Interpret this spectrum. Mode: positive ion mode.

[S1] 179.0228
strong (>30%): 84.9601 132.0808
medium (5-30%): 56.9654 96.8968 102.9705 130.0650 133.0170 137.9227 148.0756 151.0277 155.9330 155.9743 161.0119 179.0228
Neutral losses: H2O to 161.0119, CH2O2 to 133.0170. No confident formula. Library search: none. Retention time: 17 s.

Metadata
Mass spectrometer: Q Exactive Plus
Preparation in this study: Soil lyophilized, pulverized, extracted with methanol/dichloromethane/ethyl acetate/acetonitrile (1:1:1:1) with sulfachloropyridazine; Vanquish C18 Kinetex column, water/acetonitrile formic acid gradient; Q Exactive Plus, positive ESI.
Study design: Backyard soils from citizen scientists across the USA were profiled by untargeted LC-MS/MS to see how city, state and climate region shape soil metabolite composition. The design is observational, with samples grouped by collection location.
Sample metadata: setting: city: Oklahoma City; method: C18 reverse phase, positive mode, Q Exactive Plus; extract: methanol/dichloromethane/ethyl acetate/acetonitrile 1:1:1:1; state: OK; material: backyard soil
Study: Universtiy of Oklahoma USA soils 2019
